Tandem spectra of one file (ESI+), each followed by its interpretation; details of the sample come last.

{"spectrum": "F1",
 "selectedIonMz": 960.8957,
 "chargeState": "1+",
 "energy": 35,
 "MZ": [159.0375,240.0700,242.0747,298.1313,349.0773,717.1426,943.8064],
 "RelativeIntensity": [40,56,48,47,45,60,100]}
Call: Tentative composition C61H118NO6+. Much of the strong signal is not assigned to this ion. Observed at 13.9 min.

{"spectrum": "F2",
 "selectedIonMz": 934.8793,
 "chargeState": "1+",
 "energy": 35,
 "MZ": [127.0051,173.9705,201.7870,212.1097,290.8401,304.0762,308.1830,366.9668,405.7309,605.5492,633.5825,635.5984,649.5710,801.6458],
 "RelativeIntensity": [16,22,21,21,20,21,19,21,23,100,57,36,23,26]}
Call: Composition C59H116NO6+; not identified further. Observed at 14.0 min.

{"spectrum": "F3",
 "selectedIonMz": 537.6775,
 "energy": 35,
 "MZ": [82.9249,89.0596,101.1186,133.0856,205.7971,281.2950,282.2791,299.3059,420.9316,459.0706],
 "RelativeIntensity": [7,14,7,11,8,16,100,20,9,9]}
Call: Low-mass fragments fit 89.0596 C4H9O2+. Formula: undetermined. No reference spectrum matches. Observed at 14.0 min.

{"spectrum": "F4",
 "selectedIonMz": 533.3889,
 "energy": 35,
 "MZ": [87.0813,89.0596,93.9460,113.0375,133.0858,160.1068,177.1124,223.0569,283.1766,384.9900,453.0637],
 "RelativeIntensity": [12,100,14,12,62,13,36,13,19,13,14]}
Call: Low-mass fragments fit 89.0596 C4H9O2+. Possible markers: 89.0596 (polyethylene glycol unit). Formula: undetermined. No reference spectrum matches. Observed at 14.0 min.

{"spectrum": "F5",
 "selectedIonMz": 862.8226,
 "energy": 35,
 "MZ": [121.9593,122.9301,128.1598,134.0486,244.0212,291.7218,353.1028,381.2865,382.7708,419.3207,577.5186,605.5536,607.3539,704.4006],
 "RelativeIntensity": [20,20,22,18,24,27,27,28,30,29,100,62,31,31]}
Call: Tentative composition C55H108NO5+. Much of the strong signal is not assigned to this ion. Observed at 14.0 min.

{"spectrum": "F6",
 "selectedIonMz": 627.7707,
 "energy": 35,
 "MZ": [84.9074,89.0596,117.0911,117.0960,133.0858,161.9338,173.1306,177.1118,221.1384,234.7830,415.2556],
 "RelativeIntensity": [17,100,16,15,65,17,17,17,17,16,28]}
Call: Low-mass fragments fit 117.0911 C6H13O2+, 89.0596 C4H9O2+. Possible markers: 89.0596 (polyethylene glycol unit). Formula: undetermined. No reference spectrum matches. The spectrum may be mixed. Observed at 14.0 min.

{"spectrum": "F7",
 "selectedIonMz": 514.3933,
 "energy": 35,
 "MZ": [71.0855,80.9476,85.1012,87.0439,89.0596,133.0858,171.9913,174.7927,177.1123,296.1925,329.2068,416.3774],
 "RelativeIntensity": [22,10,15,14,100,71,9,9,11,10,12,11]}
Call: [M+NH4]+ of C25H52O9; a weak lead is CCCCCCCCCOCCOCCOCCOCCOCCOCCOCCOCCO or something close to it. Likely class: Organooxygen compounds. The spectrum may be mixed. Observed at 14.0 min.
Structure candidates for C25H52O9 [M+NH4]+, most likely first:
CCCCCCCCCOCCOCCOCCOCCOCCOCCOCCOCCO 0.27
CC(C)CCCCCCOCCOCCOCCOCCOCCOCCOCCOCCO (in silico) 0.03
none of these 0.70

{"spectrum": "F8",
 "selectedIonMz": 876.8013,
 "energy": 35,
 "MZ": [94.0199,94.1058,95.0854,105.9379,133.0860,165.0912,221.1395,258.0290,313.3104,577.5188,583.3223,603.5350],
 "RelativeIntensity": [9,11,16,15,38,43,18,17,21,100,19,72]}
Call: Tentative composition C55H106NO6+. The spectrum may be mixed. Observed at 14.0 min.

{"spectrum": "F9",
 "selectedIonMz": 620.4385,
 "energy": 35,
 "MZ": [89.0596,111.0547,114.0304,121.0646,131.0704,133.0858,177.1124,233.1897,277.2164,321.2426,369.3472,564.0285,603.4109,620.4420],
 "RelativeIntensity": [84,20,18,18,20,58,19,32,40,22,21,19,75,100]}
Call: Losses from the precursor: NH3 to 603.4109. Low-mass fragments fit 131.0704 C6H11O3+, 121.0646 C8H9O+, 111.0547 C5H7N2O+, 89.0596 C4H9O2+. Possible markers: 89.0596 (polyethylene glycol unit). Formula: undetermined. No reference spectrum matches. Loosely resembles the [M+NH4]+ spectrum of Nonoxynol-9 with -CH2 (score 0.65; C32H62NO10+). Observed at 14.0 min.

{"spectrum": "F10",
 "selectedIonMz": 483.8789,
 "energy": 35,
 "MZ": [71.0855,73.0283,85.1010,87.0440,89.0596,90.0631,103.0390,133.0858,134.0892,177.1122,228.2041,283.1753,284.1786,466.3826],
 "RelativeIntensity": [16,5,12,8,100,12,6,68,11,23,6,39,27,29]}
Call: Low-mass fragments fit 103.0390 C4H7O3+, 89.0596 C4H9O2+, 87.0440 C4H7O2+, 85.1010 C6H13+, 71.0855 C5H11+. Possible markers: 89.0596 (polyethylene glycol unit). Formula: undetermined. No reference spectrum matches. The spectrum may be mixed. Observed at 14.0 min.

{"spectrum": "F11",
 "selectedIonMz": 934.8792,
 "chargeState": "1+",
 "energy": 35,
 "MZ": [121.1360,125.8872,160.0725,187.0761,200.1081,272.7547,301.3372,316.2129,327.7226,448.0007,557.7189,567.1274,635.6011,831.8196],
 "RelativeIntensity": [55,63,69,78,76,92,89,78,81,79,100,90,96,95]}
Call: Tentative composition C59H116NO6+. Much of the strong signal is not assigned to this ion. Observed at 14.0 min.

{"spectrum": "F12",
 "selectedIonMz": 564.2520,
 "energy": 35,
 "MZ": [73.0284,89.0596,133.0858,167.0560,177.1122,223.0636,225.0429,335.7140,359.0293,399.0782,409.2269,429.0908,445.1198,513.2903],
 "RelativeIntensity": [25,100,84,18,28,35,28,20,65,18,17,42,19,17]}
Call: Low-mass fragments fit 167.0560 C6H7N4O2+, 89.0596 C4H9O2+, 73.0284 C3H5O2+. Possible markers: 89.0596 (polyethylene glycol unit). Formula: undetermined. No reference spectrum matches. The spectrum may be mixed. Observed at 14.0 min.

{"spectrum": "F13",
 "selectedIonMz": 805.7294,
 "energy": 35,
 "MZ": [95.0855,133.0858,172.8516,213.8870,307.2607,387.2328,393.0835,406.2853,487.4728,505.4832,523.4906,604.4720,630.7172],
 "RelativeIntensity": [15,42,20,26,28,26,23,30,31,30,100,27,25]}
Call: Tentative composition C51H97O6+. Another ion of the same compound would help confirm this. The spectrum may be mixed. Observed at 14.0 min.

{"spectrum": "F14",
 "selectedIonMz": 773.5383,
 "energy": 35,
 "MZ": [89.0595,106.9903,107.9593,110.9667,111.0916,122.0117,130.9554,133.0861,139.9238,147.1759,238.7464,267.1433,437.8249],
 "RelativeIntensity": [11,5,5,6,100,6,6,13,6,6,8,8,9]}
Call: Low-mass fragments fit 111.0916 C6H11N2+, 89.0595 C4H9O2+. Formula: undetermined. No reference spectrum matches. The spectrum may be mixed. Observed at 14.0 min.

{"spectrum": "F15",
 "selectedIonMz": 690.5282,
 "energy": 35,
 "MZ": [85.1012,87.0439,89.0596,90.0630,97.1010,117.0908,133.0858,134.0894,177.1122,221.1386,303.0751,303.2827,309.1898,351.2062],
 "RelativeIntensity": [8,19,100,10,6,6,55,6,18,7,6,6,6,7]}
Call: Low-mass fragments fit 117.0908 C6H13O2+, 97.1010 C7H13+, 89.0596 C4H9O2+, 87.0439 C4H7O2+, 85.1012 C6H13+. Possible markers: 89.0596 (polyethylene glycol unit). Formula: undetermined. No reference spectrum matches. The spectrum may be mixed. Observed at 14.0 min.

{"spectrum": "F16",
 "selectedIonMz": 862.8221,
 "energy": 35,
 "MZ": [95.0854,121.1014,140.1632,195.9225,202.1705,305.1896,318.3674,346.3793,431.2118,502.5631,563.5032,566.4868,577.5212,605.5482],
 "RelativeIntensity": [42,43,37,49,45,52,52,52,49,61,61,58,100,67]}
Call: Tentative composition C55H108NO5+. Observed at 14.0 min.

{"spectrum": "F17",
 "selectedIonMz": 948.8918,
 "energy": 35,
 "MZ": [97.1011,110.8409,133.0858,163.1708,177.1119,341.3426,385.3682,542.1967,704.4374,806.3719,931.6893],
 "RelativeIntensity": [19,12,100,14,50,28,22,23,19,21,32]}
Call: Tentative composition C60H118NO6+. The spectrum may be mixed. Observed at 14.0 min.

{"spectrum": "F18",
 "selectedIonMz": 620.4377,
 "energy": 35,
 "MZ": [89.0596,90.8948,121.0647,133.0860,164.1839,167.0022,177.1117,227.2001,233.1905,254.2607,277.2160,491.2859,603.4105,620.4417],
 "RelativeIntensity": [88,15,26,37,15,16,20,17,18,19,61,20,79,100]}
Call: Losses from the precursor: NH3 to 603.4105. Low-mass fragments fit 121.0647 C8H9O+, 89.0596 C4H9O2+. Possible markers: 89.0596 (polyethylene glycol unit). Formula: undetermined. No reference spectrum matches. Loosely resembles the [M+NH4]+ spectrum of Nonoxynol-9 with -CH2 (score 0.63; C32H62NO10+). Observed at 14.0 min.

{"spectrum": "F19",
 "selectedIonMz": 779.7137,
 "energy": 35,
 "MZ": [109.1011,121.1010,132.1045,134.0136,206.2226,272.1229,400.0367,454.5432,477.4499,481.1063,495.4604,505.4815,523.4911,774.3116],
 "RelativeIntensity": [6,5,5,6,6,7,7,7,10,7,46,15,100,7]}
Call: Low-mass fragments fit 121.1010 C9H13+, 109.1011 C8H13+. Formula: undetermined. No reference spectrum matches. Observed at 14.0 min.

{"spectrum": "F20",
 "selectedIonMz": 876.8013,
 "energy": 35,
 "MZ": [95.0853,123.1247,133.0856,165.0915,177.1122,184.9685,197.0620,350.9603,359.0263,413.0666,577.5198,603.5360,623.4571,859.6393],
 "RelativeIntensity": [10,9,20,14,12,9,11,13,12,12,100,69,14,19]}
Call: Likely formula C55H102O6 ([M+NH4]+, ion C55H106NO6+). A better scan would help confirm this. The spectrum may be mixed. Observed at 14.0 min.

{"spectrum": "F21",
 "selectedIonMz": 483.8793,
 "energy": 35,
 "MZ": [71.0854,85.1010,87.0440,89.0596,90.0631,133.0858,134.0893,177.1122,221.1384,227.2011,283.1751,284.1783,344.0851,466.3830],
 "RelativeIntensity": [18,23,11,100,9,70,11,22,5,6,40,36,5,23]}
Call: Low-mass fragments fit 89.0596 C4H9O2+, 87.0440 C4H7O2+, 85.1010 C6H13+, 71.0854 C5H11+. Possible markers: 89.0596 (polyethylene glycol unit). Formula: undetermined. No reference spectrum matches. The spectrum may be mixed. Observed at 14.0 min.

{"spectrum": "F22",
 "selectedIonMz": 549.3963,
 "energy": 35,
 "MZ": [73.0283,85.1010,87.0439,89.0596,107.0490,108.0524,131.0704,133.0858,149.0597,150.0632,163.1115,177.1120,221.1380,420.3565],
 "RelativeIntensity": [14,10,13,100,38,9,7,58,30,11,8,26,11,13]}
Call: Low-mass fragments fit 107.0490 C7H7O+, 89.0596 C4H9O2+, 87.0439 C4H7O2+, 85.1010 C6H13+, 73.0283 C3H5O2+. Possible markers: 89.0596 (polyethylene glycol unit). Formula: undetermined. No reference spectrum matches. The spectrum may be mixed. Observed at 14.1 min.

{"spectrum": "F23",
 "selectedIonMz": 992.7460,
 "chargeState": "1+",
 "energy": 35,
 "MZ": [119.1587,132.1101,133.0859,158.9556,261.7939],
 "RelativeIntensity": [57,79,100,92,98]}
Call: Composition C50H106NO17+; not identified further. A better scan would help confirm this. Much of the strong signal is not assigned to this ion. Observed at 14.1 min.

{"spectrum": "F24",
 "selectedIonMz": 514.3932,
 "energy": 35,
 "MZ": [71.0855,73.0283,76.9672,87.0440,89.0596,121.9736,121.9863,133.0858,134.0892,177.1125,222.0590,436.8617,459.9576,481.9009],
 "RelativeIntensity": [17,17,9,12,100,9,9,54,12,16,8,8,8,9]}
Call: [M+NH4]+ of C25H52O9; a weak lead is CCCCCCCCCOCCOCCOCCOCCOCCOCCOCCOCCO or something close to it. A better scan would help confirm this. The spectrum may be mixed. Observed at 14.1 min.
Structure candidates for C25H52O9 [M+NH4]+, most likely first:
CCCCCCCCCOCCOCCOCCOCCOCCOCCOCCOCCO 0.38
none of these 0.62

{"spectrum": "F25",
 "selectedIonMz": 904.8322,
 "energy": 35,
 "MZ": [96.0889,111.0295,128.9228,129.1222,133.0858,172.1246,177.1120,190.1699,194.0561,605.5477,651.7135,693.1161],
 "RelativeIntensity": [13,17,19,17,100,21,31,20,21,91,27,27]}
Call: Tentative composition C57H110NO6+. The spectrum may be mixed. Observed at 14.1 min.

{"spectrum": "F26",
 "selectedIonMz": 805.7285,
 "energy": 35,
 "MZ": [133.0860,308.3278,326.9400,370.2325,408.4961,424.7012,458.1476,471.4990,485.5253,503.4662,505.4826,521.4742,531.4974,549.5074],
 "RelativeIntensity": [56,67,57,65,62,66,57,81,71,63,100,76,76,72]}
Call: Tentative composition C51H97O6+. Another ion of the same compound would help confirm this. The spectrum may be mixed. Observed at 14.1 min.

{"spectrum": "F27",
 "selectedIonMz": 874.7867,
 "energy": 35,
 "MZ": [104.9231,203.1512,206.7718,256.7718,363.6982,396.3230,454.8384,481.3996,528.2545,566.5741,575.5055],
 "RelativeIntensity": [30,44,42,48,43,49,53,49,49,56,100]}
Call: Composition C55H104NO6+; not identified further. Much of the strong signal is not assigned to this ion. Observed at 14.1 min.

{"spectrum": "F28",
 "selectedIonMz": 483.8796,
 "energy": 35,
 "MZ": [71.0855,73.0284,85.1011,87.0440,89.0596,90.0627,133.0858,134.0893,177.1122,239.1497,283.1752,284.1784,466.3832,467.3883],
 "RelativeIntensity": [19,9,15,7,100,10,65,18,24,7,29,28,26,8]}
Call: Low-mass fragments fit 89.0596 C4H9O2+, 87.0440 C4H7O2+, 85.1011 C6H13+, 73.0284 C3H5O2+, 71.0855 C5H11+. Possible markers: 89.0596 (polyethylene glycol unit). Formula: undetermined. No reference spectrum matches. The spectrum may be mixed. Observed at 14.1 min.

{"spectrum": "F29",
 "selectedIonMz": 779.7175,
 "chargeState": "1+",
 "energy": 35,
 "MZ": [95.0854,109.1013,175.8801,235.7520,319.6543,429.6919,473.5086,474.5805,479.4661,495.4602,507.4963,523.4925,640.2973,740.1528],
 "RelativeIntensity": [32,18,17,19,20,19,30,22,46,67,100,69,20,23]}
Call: Low-mass fragments fit 109.1013 C8H13+, 95.0854 C7H11+. Formula: undetermined. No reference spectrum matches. Observed at 14.1 min.

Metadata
Source: Homo sapiens
Mass spectrometer: Obitrap ID-X Tribrid
Study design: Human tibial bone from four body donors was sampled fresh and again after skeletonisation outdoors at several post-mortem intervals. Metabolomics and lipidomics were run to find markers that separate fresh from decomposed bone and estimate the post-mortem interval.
Time: 834 days post-mortem
Decomposition stage: Skeletonised
Material: tibial bone
Method: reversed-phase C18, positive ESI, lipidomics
Clinical group: deceased body donor
Dataset: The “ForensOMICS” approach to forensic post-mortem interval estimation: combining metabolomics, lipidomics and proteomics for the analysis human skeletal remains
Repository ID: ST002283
